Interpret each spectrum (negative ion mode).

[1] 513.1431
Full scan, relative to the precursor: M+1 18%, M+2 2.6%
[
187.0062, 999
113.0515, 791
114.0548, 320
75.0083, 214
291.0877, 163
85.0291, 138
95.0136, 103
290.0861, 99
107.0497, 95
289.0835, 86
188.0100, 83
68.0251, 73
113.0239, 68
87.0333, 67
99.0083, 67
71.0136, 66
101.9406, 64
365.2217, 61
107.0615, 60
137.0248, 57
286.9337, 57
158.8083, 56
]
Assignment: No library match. Formula: undetermined. Retention time: 7.4 min. Energy setting: 35.

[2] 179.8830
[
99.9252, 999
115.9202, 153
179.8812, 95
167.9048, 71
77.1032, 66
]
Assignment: Likely inorganic or metal-containing ion. Estimated probability 0.65. Retention time: 7.4 min. Energy setting: 35.

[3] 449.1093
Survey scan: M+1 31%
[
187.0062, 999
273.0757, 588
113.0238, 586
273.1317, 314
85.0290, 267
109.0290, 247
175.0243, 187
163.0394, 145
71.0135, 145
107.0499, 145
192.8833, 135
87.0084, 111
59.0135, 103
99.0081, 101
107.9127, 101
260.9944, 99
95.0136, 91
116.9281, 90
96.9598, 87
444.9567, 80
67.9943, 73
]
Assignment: Tentative composition C21H21O11-. Estimated probability 0.79. Retention time: 7.4 min. Energy setting: 35.
Fragment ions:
273.0757: C15H13O5-
175.0243: C6H7O6-
163.0394: C9H7O3-
113.0238: C5H5O3-
109.0290: C6H5O2-
107.0499: C7H7O-
99.0081: C4H3O3-
95.0136: C5H3O2-
87.0084: C3H3O3-
85.0290: C4H5O2-
71.0135: C3H3O2-
59.0135: C2H3O2-

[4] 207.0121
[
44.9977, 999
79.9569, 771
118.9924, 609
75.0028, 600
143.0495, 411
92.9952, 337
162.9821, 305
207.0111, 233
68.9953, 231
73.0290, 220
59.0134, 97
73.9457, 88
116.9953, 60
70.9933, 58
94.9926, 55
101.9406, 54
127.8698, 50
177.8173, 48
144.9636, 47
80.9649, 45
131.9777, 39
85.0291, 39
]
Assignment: Ion C10H7O3S-, likely [M-H]- of C10H8O3S; structure open. The spectrum may be mixed. Retention time: 7.4 min. Energy setting: 35.

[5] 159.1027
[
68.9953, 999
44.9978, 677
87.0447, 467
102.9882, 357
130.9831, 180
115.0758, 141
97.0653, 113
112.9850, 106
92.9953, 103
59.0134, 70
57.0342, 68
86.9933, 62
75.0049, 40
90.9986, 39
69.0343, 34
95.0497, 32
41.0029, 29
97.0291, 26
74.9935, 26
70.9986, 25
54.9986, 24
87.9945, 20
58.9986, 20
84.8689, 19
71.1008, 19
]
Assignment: Ion formula C8H15O3-; adduct and structure open. Some main peaks are unassigned, so the spectrum may be mixed. The spectrum may be mixed. Retention time: 7.5 min. Energy setting: 35.

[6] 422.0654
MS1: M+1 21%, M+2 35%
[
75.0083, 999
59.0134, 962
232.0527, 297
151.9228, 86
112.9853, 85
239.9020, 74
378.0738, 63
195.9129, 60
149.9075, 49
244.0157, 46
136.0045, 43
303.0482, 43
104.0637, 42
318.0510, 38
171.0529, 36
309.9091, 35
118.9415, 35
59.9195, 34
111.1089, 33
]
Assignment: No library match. Formula: undetermined. Retention time: 7.5 min. Energy setting: 35.

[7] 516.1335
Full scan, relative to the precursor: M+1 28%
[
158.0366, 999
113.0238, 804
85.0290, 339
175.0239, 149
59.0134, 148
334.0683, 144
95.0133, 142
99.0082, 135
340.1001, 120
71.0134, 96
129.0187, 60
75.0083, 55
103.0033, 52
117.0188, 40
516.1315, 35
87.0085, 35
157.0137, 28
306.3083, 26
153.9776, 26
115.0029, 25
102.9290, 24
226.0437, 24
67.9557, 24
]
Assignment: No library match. Ranked ion formulas (unconfirmed): C25H26NO9S- (score 0.78, explains 95%). The first would be C25H27NO9S as [M-H]-. Under C25H26NO9S-: main product ions: 340.1001 C19H18NO3S-, 334.0683 C23H12NS-, 175.0239 C6H7O6-, 129.0187 C5H5O4-, 117.0188 C4H5O4-, 113.0238 C5H5O3-, 103.0033 C3H3O4-, 99.0082 C4H3O3-, 95.0133 C5H3O2-, 85.0290 C4H5O2-, 75.0083 C2H3O3-, 71.0134 C3H3O2-, 59.0134 C2H3O2-. Precursor loses C6H8O6 to 340.1001. Retention time: 7.6 min. Energy setting: 35.

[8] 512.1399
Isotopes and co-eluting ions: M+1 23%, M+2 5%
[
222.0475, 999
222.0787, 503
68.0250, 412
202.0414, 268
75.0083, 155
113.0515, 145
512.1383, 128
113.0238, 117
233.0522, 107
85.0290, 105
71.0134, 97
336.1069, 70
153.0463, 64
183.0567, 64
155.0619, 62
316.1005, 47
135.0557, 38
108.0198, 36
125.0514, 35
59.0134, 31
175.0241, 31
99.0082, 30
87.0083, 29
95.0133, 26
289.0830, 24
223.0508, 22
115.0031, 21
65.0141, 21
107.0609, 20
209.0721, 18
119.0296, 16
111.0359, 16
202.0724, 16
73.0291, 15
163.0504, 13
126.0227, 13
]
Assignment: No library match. Formula: undetermined. Retention time: 7.6 min. Energy setting: 35.

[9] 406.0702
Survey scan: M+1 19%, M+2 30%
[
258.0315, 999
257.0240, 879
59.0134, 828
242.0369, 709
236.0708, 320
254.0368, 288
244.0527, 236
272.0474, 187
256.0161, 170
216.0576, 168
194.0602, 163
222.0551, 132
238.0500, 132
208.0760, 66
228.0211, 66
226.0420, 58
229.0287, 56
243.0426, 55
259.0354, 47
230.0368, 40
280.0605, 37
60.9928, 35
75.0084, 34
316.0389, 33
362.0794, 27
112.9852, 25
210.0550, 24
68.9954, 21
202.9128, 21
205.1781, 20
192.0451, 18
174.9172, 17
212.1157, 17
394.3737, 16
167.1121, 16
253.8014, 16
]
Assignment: Likely CCOC(=O)c1c(COCC(=O)O)nc(C)c(C(=O)O)c1-c1ccccc1Cl (C19H18ClNO7, [M-H]-). Likely class: Benzene and substituted derivatives. Estimated probability 0.72. Retention time: 7.7 min. Energy setting: 35.
Fragment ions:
272.0474: C15H11ClNO2-
258.0315: C14H9ClNO2-
256.0161: C14H7ClNO2-
254.0368: C15H9ClNO-
244.0527: C14H11ClNO-
242.0369: C14H9ClNO-
238.0500: C14H8NO3-
236.0708: C15H10NO2-
230.0368: C13H9ClNO-
228.0211: C13H7ClNO-
226.0420: C14H9ClN-
222.0551: C14H8NO2-
216.0576: C13H11ClN-
208.0760: C14H10NO-
194.0602: C13H8NO-
59.0134: C2H3O2- acetate or sugar cross-ring ion
Possible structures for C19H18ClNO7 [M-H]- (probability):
CCOC(=O)c1c(COCC(=O)O)nc(C)c(C(=O)O)c1-c1ccccc1Cl 0.72
not listed 0.28

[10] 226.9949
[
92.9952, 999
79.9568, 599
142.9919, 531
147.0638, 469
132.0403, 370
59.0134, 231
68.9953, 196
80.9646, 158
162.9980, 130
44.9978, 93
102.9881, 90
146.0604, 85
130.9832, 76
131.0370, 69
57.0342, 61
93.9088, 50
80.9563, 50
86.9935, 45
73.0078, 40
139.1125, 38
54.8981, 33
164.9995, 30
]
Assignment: Ion formula C5H2F7O2-; adduct and structure open. A better scan would help confirm this. Estimated probability 0.97. The spectrum may be mixed. Retention time: 7.8 min. Energy setting: 35.
Fragment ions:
162.9980: C4HF6-
142.9919: C4F5-
92.9952: C3F3-
68.9953: CF3-
44.9978: CHO2-

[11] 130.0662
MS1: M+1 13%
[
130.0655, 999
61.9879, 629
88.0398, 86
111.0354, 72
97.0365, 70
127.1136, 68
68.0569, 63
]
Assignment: Tentative composition C9H8N-. Retention time: 7.8 min. Energy setting: 35.

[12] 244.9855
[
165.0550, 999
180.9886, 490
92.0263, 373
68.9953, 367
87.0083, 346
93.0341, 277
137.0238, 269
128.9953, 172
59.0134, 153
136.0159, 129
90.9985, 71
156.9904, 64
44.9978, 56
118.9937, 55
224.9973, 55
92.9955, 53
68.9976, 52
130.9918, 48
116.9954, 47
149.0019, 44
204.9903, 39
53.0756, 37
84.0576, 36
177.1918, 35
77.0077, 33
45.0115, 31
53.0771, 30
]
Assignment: Ion formula C5H3F5NaO4-; adduct and structure open. Another ion of the same compound would help confirm this. Some main peaks are unassigned, so the spectrum may be mixed. The spectrum may be mixed. Retention time: 8.1 min. Energy setting: 35.

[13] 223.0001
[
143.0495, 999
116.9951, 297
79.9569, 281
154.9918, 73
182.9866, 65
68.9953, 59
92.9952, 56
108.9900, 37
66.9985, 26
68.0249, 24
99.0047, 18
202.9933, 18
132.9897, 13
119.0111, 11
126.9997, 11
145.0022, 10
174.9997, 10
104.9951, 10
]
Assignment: Ion formula C6H2F7O-; adduct and structure open. A better scan would help confirm this. Some main peaks are unassigned, so the spectrum may be mixed. The spectrum may be mixed. Retention time: 8.2 min. Energy setting: 35.

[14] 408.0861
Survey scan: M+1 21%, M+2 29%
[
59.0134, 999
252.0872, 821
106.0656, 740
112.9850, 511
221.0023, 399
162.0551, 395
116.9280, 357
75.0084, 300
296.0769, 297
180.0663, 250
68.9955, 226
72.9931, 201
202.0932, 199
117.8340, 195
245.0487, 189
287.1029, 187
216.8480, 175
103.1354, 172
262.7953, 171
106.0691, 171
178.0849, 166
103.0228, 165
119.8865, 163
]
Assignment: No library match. Formula: undetermined. Retention time: 8.2 min. Energy setting: 35.

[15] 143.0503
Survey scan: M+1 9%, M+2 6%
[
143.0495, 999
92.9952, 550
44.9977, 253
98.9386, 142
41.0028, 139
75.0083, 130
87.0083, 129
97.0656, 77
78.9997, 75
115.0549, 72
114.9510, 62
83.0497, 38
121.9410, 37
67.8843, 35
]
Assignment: Tentative composition C10H7O-. Some main peaks are unassigned, so the spectrum may be mixed. Retention time: 8.2 min. Energy setting: 35.

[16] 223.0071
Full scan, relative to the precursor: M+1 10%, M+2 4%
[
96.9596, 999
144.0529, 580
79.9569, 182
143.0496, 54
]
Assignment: Ion C10H7O4S-, likely [M-H]- of C10H8O4S; structure open. Estimated probability 0.80. Retention time: 8.3 min. Energy setting: 35.
Fragment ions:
143.0496: C10H7O-
96.9596: HO4S-
Possible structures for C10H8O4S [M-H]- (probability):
3-hydroxynaphthalene-2-sulfonic acid, O=S(=O)(O)c1cc2ccccc2cc1O 0.11
not listed 0.89

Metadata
Species: Homo sapiens
MS platform: Thermo Orbitrap Fusion Lumos Tribrid
Method: reversed-phase negative
Time: day 28 after CAR T infusion
Material: bone marrow serum
Treatment: CD19 CAR T cell therapy
Clinical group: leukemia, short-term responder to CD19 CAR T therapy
Run details: outcome: Short term responders
Title: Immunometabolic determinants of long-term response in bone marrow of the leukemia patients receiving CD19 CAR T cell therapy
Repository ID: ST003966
